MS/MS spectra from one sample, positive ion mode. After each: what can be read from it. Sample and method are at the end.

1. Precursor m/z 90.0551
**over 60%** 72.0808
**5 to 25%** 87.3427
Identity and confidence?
Ion formula C3H8NO2+; adduct and structure open. This scan alone may not settle the call. Some main peaks are unassigned, so the spectrum may be mixed. Eluted at 48 s. Collision energy 30.

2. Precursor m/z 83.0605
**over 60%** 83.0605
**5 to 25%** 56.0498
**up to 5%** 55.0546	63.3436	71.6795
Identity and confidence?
Likely formula C4H6N2 ([M+H]+, ion C4H7N2+). Eluted at 49 s. Collision energy 30.

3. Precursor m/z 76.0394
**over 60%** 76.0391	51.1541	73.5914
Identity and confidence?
Ion formula probably C2H6NO2+. This scan alone may not settle the call. Some main peaks are unassigned, so the spectrum may be mixed. Eluted at 49 s. Collision energy 30.

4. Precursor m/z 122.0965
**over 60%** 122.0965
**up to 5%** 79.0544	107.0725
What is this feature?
Likely formula C8H11N ([M+H]+, ion C8H12N+). This scan alone may not settle the call. Eluted at 50 s. Collision energy 30.
Peak assignments: 122.0965 precursor; 107.0725 C7H9N+•; 79.0544 C6H7+ loss of C2H5N
Candidates for C8H11N [M+H]+, with the chance of each: 3,5-Xylidine, Cc1cc(C)cc(N)c1 (0.30); 3,4-Dimethylaniline, Cc1ccc(N)cc1C (0.10); 2,5-Xylidine, Cc1ccc(C)c(N)c1 (0.10); 2,4,6-Trimethylpyridine, Cc1cc(C)nc(C)c1 (0.06); other (0.44)

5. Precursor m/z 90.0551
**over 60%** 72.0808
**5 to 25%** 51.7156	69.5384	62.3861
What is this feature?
Ion formula C3H8NO2+; adduct and structure open. This scan alone may not settle the call. Some main peaks are unassigned, so the spectrum may be mixed. Eluted at 51 s. Collision energy 30.

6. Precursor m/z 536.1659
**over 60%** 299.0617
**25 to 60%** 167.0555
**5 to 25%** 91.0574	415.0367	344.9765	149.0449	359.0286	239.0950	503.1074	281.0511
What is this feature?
Reads as siloxane background ion. Eluted at 51 s. Collision energy 30.

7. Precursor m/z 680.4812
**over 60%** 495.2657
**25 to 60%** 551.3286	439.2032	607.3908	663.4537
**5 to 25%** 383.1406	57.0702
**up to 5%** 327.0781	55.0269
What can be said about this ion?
[M+NH4]+ of C42H63O4P, probably Tris(2,4-di-tert-butylphenyl)phosphate, CC(C)(C)c1ccc(OP(=O)(Oc2ccc(C(C)(C)C)cc2C(C)(C)C)Oc2ccc(C(C)(C)C)cc2C(C)(C)C)c(C(C)(C)C)c1. Class: Organic phosphoric acids and derivatives. Eluted at 52 s. Collision energy 30.
Peak assignments: 663.4537 C42H64O4P+ loss of NH3; 607.3908 C38H56O4P+ loss of C4H11N; 551.3286 C34H48O4P+; 495.2657 C30H40O4P+; 439.2032 C26H32O4P+; 383.1406 C22H24O4P+; 57.0702 C4H9+ (*C(C)(C)C)
Candidates for C42H63O4P [M+NH4]+, with the chance of each: Tris(2,4-di-tert-butylphenyl)phosphate, CC(C)(C)c1ccc(OP(=O)(Oc2ccc(C(C)(C)C)cc2C(C)(C)C)Oc2ccc(C(C)(C)C)cc2C(C)(C)C)c(C(C)(C)C)c1 (0.84); other (0.16)

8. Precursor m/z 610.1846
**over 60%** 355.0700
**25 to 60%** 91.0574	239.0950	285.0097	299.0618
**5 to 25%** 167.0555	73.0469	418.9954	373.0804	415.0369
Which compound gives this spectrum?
Reads as siloxane background ion. Eluted at 52 s. Collision energy 30.

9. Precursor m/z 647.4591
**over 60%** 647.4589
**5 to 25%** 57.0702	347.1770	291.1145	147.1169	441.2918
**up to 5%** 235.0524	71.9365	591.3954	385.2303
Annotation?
Tentatively Irgafos 168, CC(C)(C)c1ccc(OP(Oc2ccc(C(C)(C)C)cc2C(C)(C)C)Oc2ccc(C(C)(C)C)cc2C(C)(C)C)c(C(C)(C)C)c1 (C42H63O3P, [M+H]+). Class: Benzene and substituted derivatives. Eluted at 52 s. Collision energy 30.
Peak assignments: 647.4589 precursor; 591.3954 C38H56O3P+ loss of C4H8; 347.1770 C20H28O3P+; 291.1145 C16H20O3P+; 235.0524 C12H12O3P+; 147.1169 C11H15+; 57.0702 C4H9+
Candidates for C42H63O3P [M+H]+, with the chance of each: Irgafos 168, CC(C)(C)c1ccc(OP(Oc2ccc(C(C)(C)C)cc2C(C)(C)C)Oc2ccc(C(C)(C)C)cc2C(C)(C)C)c(C(C)(C)C)c1 (0.50); tris(3,5-ditert-butylphenyl) phosphite, CC(C)(C)c1cc(OP(Oc2cc(C(C)(C)C)cc(C(C)(C)C)c2)Oc2cc(C(C)(C)C)cc(C(C)(C)C)c2)cc(C(C)(C)C)c1 (0.07); other (0.43)

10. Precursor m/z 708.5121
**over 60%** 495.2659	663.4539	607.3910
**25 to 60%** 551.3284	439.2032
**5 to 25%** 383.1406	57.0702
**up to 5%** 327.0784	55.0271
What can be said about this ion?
Mass differences fit C2H7N to 663.4539. By mass alone: 57.0702 C4H9+. Formula candidates: C44H71NO4P+, score 0.34. Eluted at 52 s. Collision energy 30.

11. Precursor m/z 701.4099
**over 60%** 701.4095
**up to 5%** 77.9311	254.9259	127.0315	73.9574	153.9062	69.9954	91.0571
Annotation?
Ion formula C42H63KO4P+; adduct and structure open. This ion alone may not settle the call. Eluted at 52 s. Collision energy 30.

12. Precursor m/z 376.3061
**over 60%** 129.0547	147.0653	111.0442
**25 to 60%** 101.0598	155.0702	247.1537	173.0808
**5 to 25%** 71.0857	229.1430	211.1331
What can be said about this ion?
Tentatively 1-O-(2-butoxyethyl) 6-O-(2-ethylhexyl) hexanedioate, CCCCOCCOC(=O)CCCCC(=O)OCC(CC)CCCC or a related isomer (C20H38O5, [M+NH4]+). Eluted at 53 s. Collision energy 30.
Peak assignments: 247.1537 C12H23O5+; 173.0808 C8H13O4+; 155.0702 C8H11O3+; 147.0653 C6H11O4+; 129.0547 C6H9O3+; 111.0442 C6H7O2+; 101.0598 C5H9O2+; 71.0857 C5H11+
Candidates for C20H38O5 [M+NH4]+, with the chance of each: 1-O-(2-butoxyethyl) 6-O-(2-ethylhexyl) hexanedioate, CCCCOCCOC(=O)CCCCC(=O)OCC(CC)CCCC (0.34); 6-O-(2-butoxyethyl) 1-O-octyl hexanedioate, CCCCCCCCOC(=O)CCCCC(=O)OCCOCCCC (0.25); other (0.41)

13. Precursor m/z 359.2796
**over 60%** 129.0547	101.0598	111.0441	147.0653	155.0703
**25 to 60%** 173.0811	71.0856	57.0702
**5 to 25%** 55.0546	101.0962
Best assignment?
Tentatively 1-O-(2-butoxyethyl) 6-O-(2-ethylhexyl) hexanedioate, CCCCOCCOC(=O)CCCCC(=O)OCC(CC)CCCC or a related isomer (C20H38O5, [M+H]+). Eluted at 54 s. Collision energy 30.
Peak assignments: 173.0811 C8H13O4+; 155.0703 C8H11O3+; 147.0653 C6H11O4+; 129.0547 C6H9O3+; 111.0441 C6H7O2+; 101.0962 C6H13O+; 101.0598 C5H9O2+; 71.0856 C5H11+; 57.0702 C4H9+; 55.0546 C4H7+
Candidates for C20H38O5 [M+H]+, with the chance of each: 1-O-(2-butoxyethyl) 6-O-(2-ethylhexyl) hexanedioate, CCCCOCCOC(=O)CCCCC(=O)OCC(CC)CCCC (0.24); 6-O-(2-butoxyethyl) 1-O-octyl hexanedioate, CCCCCCCCOC(=O)CCCCC(=O)OCCOCCCC (0.20); other (0.56)

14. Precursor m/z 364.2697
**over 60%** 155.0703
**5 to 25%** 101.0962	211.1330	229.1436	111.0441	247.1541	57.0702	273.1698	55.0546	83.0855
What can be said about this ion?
Likely formula C18H34O6 ([M+NH4]+, ion C18H38NO6+). Eluted at 54 s. Collision energy 30.
Peak assignments: 247.1541 C12H23O5+; 155.0703 C8H11O3+; 111.0441 C6H7O2+; 101.0962 C6H13O+; 83.0855 C6H11+; 57.0702 C4H9+; 55.0546 C4H7+
Candidates for C18H34O6 [M+NH4]+, with the chance of each: bis(2-butoxyethyl) hexanedioate, CCCCOCCOC(=O)CCCCC(=O)OCCOCCCC (0.30); CCCCOCCOC(=O)C(CCC)C(=O)OCCOCCCC (in silico) (0.05); 7-butoxy-5-(2-butoxyethoxycarbonyl)heptanoic acid, CCCCOCCOC(=O)C(CCCC(=O)O)CCOCCCC (0.03); other (0.62)

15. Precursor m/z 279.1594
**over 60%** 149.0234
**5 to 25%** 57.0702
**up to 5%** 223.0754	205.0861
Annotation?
Tentatively Dibutyl phthalate, CCCCOC(=O)c1ccccc1C(=O)OCCCC or a related isomer (C16H22O4, [M+H]+). Class: Benzene and substituted derivatives. Eluted at 54 s. Collision energy 30.
Peak assignments: 149.0234 C8H5O3+; 57.0702 C4H9+
Candidates for C16H22O4 [M+H]+, with the chance of each: Dibutyl phthalate, CCCCOC(=O)c1ccccc1C(=O)OCCCC (0.55); Diisobutyl phthalate, CC(C)COC(=O)c1ccccc1C(=O)OCC(C)C (0.11); other (0.34)

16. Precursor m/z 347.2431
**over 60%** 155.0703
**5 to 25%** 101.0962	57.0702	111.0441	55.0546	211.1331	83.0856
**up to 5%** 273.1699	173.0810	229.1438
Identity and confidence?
Tentatively bis(2-butoxyethyl) hexanedioate, CCCCOCCOC(=O)CCCCC(=O)OCCOCCCC (C18H34O6, [M+H]+). Eluted at 54 s. Collision energy 30.
Peak assignments: 273.1699 C14H25O5+ loss of C4H10O; 173.0810 C8H13O4+; 155.0703 C8H11O3+; 111.0441 C6H7O2+; 101.0962 C6H13O+; 83.0856 C6H11+; 57.0702 C4H9+; 55.0546 C4H7+
Candidates for C18H34O6 [M+H]+, with the chance of each: bis(2-butoxyethyl) hexanedioate, CCCCOCCOC(=O)CCCCC(=O)OCCOCCCC (0.56); bis(2-butan-2-yloxyethyl) hexanedioate, CCC(C)OCCOC(=O)CCCCC(=O)OCCOC(C)CC (0.04); 6-O-[2-(2-butoxyethoxy)ethyl] 1-O-butyl hexanedioate, CCCCOCCOCCOC(=O)CCCCC(=O)OCCCC (0.03); other (0.37)

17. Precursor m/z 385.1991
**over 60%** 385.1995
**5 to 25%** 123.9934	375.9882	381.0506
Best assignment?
Ion formula C18H34KO6+; adduct and structure open. This ion alone may not settle the call. Eluted at 54 s. Collision energy 30.

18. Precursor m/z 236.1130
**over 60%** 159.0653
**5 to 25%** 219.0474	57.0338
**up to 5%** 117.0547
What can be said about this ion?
[M+NH4]+ of C9H14O6, probably triacetin, CC(=O)OCC(COC(C)=O)OC(C)=O. Eluted at 56 s. Collision energy 30.
Peak assignments: 159.0653 C7H11O4+ loss of C2H7NO2; 57.0338 C3H5O+
Candidates for C9H14O6 [M+NH4]+, with the chance of each: triacetin, CC(=O)OCC(COC(C)=O)OC(C)=O (0.82); 1,1-diacetyloxypropan-2-yl acetate, CC(=O)OC(C)C(OC(C)=O)OC(C)=O (0.04); other (0.14)

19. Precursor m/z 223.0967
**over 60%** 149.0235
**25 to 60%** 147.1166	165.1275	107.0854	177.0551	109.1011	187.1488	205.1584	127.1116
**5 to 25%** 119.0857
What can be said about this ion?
[M+H]+ of C12H14O4, probably Diethyl phthalate, CCOC(=O)c1ccccc1C(=O)OCC. The spectrum may be mixed. Eluted at 57 s. Collision energy 30.
Peak assignments: 177.0551 C10H9O3+ loss of C2H6O; 149.0235 C8H5O3+ loss of C4H10O; 119.0857 C9H11+; 109.1011 C8H13+; 107.0854 C8H11+
Candidates for C12H14O4 [M+H]+, with the chance of each: Diethyl phthalate, CCOC(=O)c1ccccc1C(=O)OCC (0.79); 2,2-diethoxy-1-benzofuran-3-one, CCOC1(OCC)Oc2ccccc2C1=O (0.04); other (0.17)

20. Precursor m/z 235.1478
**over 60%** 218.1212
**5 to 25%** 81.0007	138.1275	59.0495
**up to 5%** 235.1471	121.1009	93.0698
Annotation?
Tentatively 9-methylsulfonylnonanenitrile, CS(=O)(=O)CCCCCCCCC#N (C10H19NO2S, [M+NH4]+). Class: Sulfonyls. Eluted at 57 s. Collision energy 30.
Peak assignments: 235.1471 precursor; 218.1212 C10H20NO2S+ loss of NH3; 138.1275 C9H16N+ loss of CH7NO2S; 81.0007 CH5O2S+; 59.0495 C3H7O+
Candidates for C10H19NO2S [M+NH4]+, with the chance of each: 9-methylsulfonylnonanenitrile, CS(=O)(=O)CCCCCCCCC#N (0.68); other (0.32)

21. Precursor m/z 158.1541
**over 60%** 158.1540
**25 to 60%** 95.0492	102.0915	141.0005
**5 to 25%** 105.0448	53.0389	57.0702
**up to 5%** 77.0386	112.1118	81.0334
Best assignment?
Ion formula probably C9H20NO+. This scan alone may not settle the call. Eluted at 58 s. Collision energy 30.

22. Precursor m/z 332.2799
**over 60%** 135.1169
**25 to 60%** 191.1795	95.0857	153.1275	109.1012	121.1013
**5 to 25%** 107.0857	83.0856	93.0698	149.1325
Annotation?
Likely formula C18H34O4 ([M+NH4]+, ion C18H38NO4+). Eluted at 59 s. Collision energy 30.
Peak assignments: 153.1275 C10H17O+; 149.1325 C11H17+; 135.1169 C10H15+; 121.1013 C9H13+; 109.1012 C8H13+; 107.0857 C8H11+; 95.0857 C7H11+; 93.0698 C7H9+; 83.0856 C6H11+
Candidates for C18H34O4 [M+NH4]+, with the chance of each: CC(C)CC(C)(C#CC(C)(CC(C)C)OCCO)OCCO (0.29); other (0.71)

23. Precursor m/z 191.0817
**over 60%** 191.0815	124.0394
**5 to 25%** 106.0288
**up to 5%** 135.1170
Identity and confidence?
Likely formula C10H10N2O2 ([M+H]+, ion C10H11N2O2+). Eluted at 59 s. Collision energy 30.
Peak assignments: 191.0815 precursor; 124.0394 C6H6NO2+ loss of C4H5N; 106.0288 C6H4NO+ loss of C4H7NO
Candidates for C10H10N2O2 [M+H]+, with the chance of each: N#CCCCOC(=O)c1cccnc1 (in silico) (0.18); other (0.82)

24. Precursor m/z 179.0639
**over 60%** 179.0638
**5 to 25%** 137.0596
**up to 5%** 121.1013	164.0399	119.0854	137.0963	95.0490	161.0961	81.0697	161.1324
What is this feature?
By mass alone: 119.0854 C9H11+. The spectrum may be mixed. Eluted at 60 s. Collision energy 30.

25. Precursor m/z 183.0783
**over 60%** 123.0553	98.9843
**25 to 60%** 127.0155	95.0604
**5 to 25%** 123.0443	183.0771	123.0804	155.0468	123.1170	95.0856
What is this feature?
Ion formula C6H16O4P+; adduct and structure open. Some main peaks are unassigned, so the spectrum may be mixed. The spectrum may be mixed. Eluted at 60 s. Collision energy 30.

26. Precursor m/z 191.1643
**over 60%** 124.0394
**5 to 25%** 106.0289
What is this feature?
Ion formula C10H23O3+; adduct and structure open. This scan alone may not settle the call. The spectrum may be mixed. Eluted at 60 s. Collision energy 30.

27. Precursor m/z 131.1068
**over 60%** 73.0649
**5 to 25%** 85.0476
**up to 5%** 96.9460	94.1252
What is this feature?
Likely formula C7H14O2 ([M+H]+, ion C7H15O2+). Eluted at 60 s. Collision energy 30.
Peak assignments: 73.0649 C4H9O+ loss of C3H6O

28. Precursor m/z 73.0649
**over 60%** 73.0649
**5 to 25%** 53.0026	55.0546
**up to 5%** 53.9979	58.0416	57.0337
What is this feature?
Likely formula C4H8O ([M+H]+, ion C4H9O+). Eluted at 61 s. Collision energy 30.

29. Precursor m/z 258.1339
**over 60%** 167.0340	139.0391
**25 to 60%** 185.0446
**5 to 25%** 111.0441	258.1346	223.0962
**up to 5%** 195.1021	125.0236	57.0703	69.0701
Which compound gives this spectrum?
Likely formula C12H16O5 ([M+NH4]+, ion C12H20NO5+). Eluted at 61 s. Collision energy 30.
Peak assignments: 258.1346 precursor; 223.0962 C12H15O4+ loss of H2O + NH3; 195.1021 C11H15O3+ loss of CH5NO2; 185.0446 C8H9O5+ loss of C4H11N; 139.0391 C7H7O3+; 111.0441 C6H7O2+

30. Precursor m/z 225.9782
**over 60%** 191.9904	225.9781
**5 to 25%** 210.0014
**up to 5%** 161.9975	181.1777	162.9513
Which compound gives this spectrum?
Mass differences fit H2S to 191.9904. Formula candidates: C6H5NNaO5S+, score 0.10. Eluted at 62 s. Collision energy 30.

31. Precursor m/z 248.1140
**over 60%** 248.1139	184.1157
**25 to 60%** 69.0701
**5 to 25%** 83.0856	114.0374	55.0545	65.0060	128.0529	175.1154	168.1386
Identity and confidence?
[M+H]+ of C11H21NOS2, probably 1-isothiocyanato-9-(methylsulfinyl)nonane, C[S+]([O-])CCCCCCCCCN=C=S. Class: Sulfoxides. Eluted at 62 s. Collision energy 30.
Peak assignments: 248.1139 precursor; 184.1157 C10H18NS+ (*CCCCCCCCCN=C=S); 175.1154 C9H19OS+ (*CCCCCCCC[S+](C)[O-]); 168.1386 C10H18NO+ loss of CH4S2; 128.0529 C6H10NS+ (*CCCCCN=C=S); 114.0374 C5H8NS+ (*CCCCN=C=S); 83.0856 C6H11+; 69.0701 C5H9+; 65.0060 CH5OS+; 55.0545 C4H7+
Candidates for C11H21NOS2 [M+H]+, with the chance of each: 1-isothiocyanato-9-(methylsulfinyl)nonane, C[S+]([O-])CCCCCCCCCN=C=S (0.74); other (0.26)

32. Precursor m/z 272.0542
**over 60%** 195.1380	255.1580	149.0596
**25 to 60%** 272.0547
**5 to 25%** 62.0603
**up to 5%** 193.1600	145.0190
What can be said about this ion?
Ion formula C10H19KNOS2+; adduct and structure open. This ion alone may not settle the call. Some main peaks are unassigned, so the spectrum may be mixed. Eluted at 62 s. Collision energy 30.

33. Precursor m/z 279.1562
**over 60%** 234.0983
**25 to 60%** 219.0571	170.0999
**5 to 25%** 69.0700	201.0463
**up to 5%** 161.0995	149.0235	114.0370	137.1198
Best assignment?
Mass differences fit C2H7N to 234.0983. By mass alone: 69.0700 C5H9+. Eluted at 62 s. Collision energy 30.

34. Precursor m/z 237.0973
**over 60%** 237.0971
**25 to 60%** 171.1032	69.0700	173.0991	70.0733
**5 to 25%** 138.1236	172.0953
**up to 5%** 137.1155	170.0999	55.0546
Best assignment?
By mass alone: 69.0700 C5H9+, 55.0546 C4H7+. Eluted at 63 s. Collision energy 30.

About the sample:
Sample origin: Arabidopsis thaliana
Acquired on: Thermo Q Exactive HF hybrid Orbitrap
Run details: method: HILIC amide, positive mode; material: plant tissue
Title: Arabidopsis Nit1 knockout metabolomics
Accession: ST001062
